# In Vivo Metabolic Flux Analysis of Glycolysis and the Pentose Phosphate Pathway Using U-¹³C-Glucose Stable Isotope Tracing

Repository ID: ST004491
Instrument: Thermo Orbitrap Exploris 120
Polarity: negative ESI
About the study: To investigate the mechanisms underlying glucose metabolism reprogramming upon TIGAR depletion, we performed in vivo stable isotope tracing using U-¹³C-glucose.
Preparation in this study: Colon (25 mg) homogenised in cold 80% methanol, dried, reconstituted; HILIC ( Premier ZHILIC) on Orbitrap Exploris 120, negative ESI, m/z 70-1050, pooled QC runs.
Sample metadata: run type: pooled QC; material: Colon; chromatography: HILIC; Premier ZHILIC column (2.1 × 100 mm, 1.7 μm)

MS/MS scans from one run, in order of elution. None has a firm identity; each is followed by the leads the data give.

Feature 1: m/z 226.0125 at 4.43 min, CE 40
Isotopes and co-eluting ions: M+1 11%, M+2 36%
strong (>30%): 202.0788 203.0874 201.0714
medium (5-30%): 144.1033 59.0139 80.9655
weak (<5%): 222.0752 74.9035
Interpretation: By mass alone: 59.0139 C2H3O2-. No confident formula. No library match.

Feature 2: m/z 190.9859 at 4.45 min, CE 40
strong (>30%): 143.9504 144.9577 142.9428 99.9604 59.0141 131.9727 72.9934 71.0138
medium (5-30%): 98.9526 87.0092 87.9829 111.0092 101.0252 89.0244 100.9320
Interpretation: By mass alone: 72.9934 C2HO3-, 71.0138 C3H3O2-, 59.0141 C2H3O2-. No confident formula. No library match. The spectrum may be mixed.

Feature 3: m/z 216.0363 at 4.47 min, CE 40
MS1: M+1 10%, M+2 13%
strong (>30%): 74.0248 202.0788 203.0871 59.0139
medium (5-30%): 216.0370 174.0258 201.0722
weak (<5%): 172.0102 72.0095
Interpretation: Mass differences fit C2H2O to 174.0258. No confident formula. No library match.

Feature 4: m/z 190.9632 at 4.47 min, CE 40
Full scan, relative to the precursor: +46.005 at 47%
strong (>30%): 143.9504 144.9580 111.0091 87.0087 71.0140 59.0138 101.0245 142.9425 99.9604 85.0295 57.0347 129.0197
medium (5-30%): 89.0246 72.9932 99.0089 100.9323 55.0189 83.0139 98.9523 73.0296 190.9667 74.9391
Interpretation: Mass differences fit CH2O2 to 144.9580. No confident formula. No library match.

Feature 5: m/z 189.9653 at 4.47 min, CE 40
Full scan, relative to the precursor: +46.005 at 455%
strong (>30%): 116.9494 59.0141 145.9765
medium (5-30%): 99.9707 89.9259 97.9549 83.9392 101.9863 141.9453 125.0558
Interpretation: Reads as inorganic or metal-containing ion. Confidence 0.80.

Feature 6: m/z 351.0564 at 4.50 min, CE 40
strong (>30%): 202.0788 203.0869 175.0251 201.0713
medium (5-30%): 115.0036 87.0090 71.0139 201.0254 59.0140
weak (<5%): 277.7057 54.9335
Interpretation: Mass differences fit C6H8O6 to 175.0251. Peaks explained: 175.0251 C6H7O6-, 115.0036 C4H3O4-, 87.0090 C3H3O3-, 71.0139 C3H3O2-. Ion formula C12H15O12-; adduct and structure open. Much of the strong signal is not assigned to this ion.

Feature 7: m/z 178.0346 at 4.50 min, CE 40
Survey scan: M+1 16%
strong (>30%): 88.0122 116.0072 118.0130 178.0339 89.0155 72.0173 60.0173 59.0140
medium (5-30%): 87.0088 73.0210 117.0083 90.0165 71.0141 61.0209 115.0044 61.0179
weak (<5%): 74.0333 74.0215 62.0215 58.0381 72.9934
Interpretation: Mass differences fit C2H4O2 to 118.0130. By mass alone: 87.0088 C3H3O3-, 71.0141 C3H3O2-, 59.0140 C2H3O2-. No confident formula. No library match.

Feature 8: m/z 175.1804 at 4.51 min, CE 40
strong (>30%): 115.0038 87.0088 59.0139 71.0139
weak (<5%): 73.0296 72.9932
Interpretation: No confident formula. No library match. The spectrum may be mixed.

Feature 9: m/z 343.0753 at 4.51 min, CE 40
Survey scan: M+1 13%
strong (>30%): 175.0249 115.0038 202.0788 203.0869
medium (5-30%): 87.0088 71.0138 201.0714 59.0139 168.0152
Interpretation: By mass alone: 115.0038 C4H3O4-, 87.0088 C3H3O3-, 71.0138 C3H3O2-. No confident formula. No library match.

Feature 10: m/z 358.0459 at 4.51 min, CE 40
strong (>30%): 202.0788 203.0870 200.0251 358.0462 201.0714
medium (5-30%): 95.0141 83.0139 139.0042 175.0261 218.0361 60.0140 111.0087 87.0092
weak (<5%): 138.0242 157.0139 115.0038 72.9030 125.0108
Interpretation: By mass alone: 111.0087 C5H3O3-, 95.0141 C5H3O2-, 83.0139 C4H3O2-. No confident formula. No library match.

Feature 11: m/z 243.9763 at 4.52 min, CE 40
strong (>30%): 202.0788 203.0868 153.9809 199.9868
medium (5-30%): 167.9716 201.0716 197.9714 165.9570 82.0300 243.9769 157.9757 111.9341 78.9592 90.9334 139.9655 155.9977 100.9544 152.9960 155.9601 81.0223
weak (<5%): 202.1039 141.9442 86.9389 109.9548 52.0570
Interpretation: Mass differences fit CO2 to 199.9868, CH2O2 to 197.9714, C3H2O3 to 157.9757, C5H8O4 to 111.9341. No confident formula. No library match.

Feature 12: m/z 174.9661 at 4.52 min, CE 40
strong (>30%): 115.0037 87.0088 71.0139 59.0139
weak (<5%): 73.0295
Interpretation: No confident formula. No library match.

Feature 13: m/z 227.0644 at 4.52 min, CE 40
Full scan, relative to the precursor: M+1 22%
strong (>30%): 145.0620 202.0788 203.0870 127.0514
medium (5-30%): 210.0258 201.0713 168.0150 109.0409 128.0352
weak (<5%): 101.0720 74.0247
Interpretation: By mass alone: 145.0620 C5H9N2O3-, 128.0352 C5H6NO3-, 127.0514 C5H7N2O2-. No confident formula. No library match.

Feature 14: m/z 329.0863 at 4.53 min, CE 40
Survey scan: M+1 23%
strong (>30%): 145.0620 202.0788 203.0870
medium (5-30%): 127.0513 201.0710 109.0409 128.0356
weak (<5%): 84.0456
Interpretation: By mass alone: 145.0620 C5H9N2O3-, 127.0513 C5H7N2O2-, 109.0409 C5H5N2O-. Ranked ion formulas (unconfirmed): C13H12F3N4O3-, score 0.68. If right, neutral C13H13F3N4O3, [M-H]-. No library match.

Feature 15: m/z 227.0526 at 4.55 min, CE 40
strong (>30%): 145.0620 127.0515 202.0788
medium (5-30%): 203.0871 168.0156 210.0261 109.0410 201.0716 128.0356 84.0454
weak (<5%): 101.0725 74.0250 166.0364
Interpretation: No confident formula. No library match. The spectrum may be mixed.

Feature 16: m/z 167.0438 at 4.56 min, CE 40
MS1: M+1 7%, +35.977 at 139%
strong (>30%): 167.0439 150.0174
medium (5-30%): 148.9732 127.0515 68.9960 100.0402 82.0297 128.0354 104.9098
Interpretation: Mass differences fit NH3 to 150.0174. Likely formula C5H10N2O3 ([M+Na-2H]-, ion C5H8N2NaO3-). Likely class: Carboxylic acids and derivatives. This ion alone may not settle the call. Confidence 0.89.

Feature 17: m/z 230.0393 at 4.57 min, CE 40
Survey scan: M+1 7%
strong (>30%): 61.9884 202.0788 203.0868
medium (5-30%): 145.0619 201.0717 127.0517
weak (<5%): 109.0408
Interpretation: No confident formula. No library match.

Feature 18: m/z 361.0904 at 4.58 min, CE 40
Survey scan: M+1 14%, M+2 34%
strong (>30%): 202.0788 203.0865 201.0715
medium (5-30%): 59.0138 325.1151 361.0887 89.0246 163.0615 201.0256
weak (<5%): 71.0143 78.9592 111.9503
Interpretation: Mass differences fit HCl to 325.1151. Ion formula C12H22ClO10-; adduct and structure open. This ion alone may not settle the call. Much of the strong signal is not assigned to this ion.

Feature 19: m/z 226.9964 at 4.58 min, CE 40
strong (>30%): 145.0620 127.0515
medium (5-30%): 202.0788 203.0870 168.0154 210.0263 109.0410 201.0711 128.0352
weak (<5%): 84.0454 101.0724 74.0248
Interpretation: Ion formula C6H8ClO7-; adduct and structure open. This ion alone may not settle the call. Much of the strong signal is not assigned to this ion. The spectrum may be mixed.
